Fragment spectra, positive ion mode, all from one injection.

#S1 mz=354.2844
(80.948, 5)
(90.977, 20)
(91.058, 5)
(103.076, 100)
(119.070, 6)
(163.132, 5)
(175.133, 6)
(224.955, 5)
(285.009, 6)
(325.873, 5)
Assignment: Small ions: 163.132 C8H19O3+, 119.070 C5H11O3+, 103.076 C5H11O2+. It comes off at 0.2 min. Energy setting: 25.

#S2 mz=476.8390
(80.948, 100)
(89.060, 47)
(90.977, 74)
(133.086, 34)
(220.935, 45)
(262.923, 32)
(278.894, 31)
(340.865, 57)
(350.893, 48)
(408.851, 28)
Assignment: Reads as inorganic or metal-containing ion. It comes off at 0.3 min. Energy setting: 25.

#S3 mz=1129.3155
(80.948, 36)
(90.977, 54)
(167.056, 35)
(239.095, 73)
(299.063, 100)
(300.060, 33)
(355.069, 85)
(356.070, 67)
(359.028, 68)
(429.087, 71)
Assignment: Reads as siloxane background ion. It comes off at 0.2 min. Energy setting: 25.

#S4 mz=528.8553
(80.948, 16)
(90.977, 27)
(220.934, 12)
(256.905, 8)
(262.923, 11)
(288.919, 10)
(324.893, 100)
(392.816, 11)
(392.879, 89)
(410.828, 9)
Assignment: Reads as inorganic or metal-containing ion. It comes off at 0.3 min. Energy setting: 25.

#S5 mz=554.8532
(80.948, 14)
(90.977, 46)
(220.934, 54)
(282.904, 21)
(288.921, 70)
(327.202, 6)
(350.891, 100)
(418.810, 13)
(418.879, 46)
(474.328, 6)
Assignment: Reads as inorganic or metal-containing ion. It comes off at 0.2 min. Energy setting: 25.

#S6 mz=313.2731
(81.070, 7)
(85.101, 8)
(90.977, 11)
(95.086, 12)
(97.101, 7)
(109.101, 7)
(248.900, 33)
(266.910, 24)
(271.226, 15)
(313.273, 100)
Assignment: The ion is C19H37O3+. It comes off at 0.2 min. Energy setting: 25.

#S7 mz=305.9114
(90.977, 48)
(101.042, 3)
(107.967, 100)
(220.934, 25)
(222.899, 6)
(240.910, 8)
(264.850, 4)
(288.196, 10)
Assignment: Reads as inorganic or metal-containing ion. It comes off at 0.2 min. Energy setting: 25.

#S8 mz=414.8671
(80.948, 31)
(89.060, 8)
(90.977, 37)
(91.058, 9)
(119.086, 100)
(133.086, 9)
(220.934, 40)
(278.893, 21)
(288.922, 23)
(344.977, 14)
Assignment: Reads as inorganic or metal-containing ion. It comes off at 0.2 min. Energy setting: 25.

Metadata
Species: Homo sapiens
Instrument: ABI Sciex 6600 TripleTOF
Study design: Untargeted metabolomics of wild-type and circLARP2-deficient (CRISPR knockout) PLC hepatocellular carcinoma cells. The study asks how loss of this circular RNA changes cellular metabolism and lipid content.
Genotype: circLARP2 knockout
Strain: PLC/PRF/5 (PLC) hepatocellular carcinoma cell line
Material: Cultured cells
Sample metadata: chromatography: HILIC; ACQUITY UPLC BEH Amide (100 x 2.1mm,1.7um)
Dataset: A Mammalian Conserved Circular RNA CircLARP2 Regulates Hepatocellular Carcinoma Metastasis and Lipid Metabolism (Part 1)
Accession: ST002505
